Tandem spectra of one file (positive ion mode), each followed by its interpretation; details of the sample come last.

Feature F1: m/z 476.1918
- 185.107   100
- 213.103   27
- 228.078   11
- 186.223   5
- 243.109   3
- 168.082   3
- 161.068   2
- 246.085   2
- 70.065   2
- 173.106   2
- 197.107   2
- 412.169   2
Ion formula probably C25H26N5O5+. Class: Diazanaphthalenes. It comes off at 4.3 min.
Peaks: 185.107 = C12H13N2+ | 228.078 = C14H12O3+•

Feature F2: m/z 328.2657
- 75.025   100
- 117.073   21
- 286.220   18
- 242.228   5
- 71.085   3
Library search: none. Tentative formulas, best first: C19H38NOS+ (66% of fragment height). Losses from the precursor: C3H6 to 286.220. It comes off at 4.3 min.

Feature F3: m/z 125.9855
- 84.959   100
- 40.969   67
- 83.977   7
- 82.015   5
Likely inorganic or metal-containing ion. It comes off at 4.3 min.

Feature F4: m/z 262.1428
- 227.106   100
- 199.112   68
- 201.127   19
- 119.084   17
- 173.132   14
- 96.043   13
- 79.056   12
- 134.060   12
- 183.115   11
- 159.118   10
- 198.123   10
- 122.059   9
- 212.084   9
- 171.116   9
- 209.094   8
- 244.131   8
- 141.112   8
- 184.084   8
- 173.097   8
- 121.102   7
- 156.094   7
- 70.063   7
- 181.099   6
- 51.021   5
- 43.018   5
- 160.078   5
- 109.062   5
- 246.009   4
C15H20NO3+; most likely C15H19NO3 as [M+H]+. No structure assigned. It comes off at 4.3 min.
Peaks: 43.018 = C2H3O+ | 96.043 = C5H6NO+ | 122.059 = C7H8NO+ | 134.060 = C8H8NO+ | 171.116 = C13H15+ (C2H5NO3 lost) | 173.132 = C13H17+ (C2H3NO3 lost) | 199.112 = C14H15O+ (CH5NO2 lost) | 201.127 = C14H17O+ (CH3NO2 lost) | 227.106 = C15H15O2+ (H2O + NH3 lost)

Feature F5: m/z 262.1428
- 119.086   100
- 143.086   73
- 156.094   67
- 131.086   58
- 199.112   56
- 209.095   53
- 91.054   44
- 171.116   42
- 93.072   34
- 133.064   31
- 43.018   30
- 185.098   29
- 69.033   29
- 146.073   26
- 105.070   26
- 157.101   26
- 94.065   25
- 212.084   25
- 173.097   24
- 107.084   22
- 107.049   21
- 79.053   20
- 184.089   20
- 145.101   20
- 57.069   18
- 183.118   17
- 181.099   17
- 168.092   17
C15H20NO3+; most likely C15H19NO3 as [M+H]+. No structure assigned. This scan alone may not settle the call. It comes off at 4.3 min.
Peaks: 43.018 = C2H3O+ | 57.069 = C4H9+ | 69.033 = C4H5O+ | 79.053 = C6H7+ | 91.054 = C7H7+ | 94.065 = C6H8N+ | 105.070 = C8H9+ | 107.049 = C7H7O+ | 119.086 = C9H11+ | 131.086 = C10H11+ | 133.064 = C9H9O+ | 143.086 = C11H11+ | 145.101 = C11H13+ | 157.101 = C12H13+ | 168.092 = C13H12+• | 171.116 = C13H15+ (C2H5NO3 lost) | 184.089 = C13H12O+• | 209.095 = C15H13O+ (2 H2O + NH3 lost)

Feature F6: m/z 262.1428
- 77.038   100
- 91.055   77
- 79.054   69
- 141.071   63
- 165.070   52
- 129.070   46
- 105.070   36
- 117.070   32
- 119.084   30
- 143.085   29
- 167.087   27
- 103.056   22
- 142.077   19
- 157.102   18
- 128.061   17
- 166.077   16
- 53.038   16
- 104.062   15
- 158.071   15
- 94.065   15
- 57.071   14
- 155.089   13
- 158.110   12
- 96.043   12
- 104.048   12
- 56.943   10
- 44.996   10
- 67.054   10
C15H20NO3+; most likely C15H19NO3 as [M+H]+. No structure assigned. It comes off at 4.3 min.
Peaks: 44.996 = CHO2+ | 53.038 = C4H5+ | 67.054 = C5H7+ | 77.038 = C6H5+ | 79.054 = C6H7+ | 94.065 = C6H8N+ | 96.043 = C5H6NO+ | 104.062 = C8H8+• | 105.070 = C8H9+ | 117.070 = C9H9+ | 128.061 = C10H8+• | 129.070 = C10H9+ | 142.077 = C11H10+• | 143.085 = C11H11+ | 157.102 = C12H13+ | 165.070 = C13H9+ (C2H11NO3 lost) | 166.077 = C13H10+•

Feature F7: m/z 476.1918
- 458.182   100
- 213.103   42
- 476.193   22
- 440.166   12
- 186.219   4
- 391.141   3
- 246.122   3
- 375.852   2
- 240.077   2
C25H26N5O5+; most likely C25H25N5O5 as [M+H]+. No structure assigned. Class: Diazanaphthalenes. This scan alone may not settle the call. It comes off at 4.3 min.
Peaks: 458.182 = C25H24N5O4+ (H2O lost) | 476.193 = precursor
Ranked candidates for C25H25N5O5 [M+H]+: CC1(C)NC2N(C1=O)c1ccccc1C2(O)CC1C(=O)NC(C)(O)c2nc3ccccc3c(=O)n21 (in silico), p=0.15 | other, p=0.85

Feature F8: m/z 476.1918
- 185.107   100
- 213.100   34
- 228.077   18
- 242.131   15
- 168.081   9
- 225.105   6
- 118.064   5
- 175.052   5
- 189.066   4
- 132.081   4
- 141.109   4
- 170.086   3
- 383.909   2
Ion formula probably C25H26N5O5+. It comes off at 4.4 min.
Peaks: 168.081 = C12H10N+ | 185.107 = C12H13N2+ | 213.100 = C11H11N5+• | 228.077 = C12H10N3O2+

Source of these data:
Source: Penicillium atrosanguineum
Acquired on: 6545 Q-TOF LC/MS
Preparation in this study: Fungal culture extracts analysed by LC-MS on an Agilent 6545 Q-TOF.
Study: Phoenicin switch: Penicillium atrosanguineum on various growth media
Tags: Penicillium, atrosanguineum, carbon-sources
Accession: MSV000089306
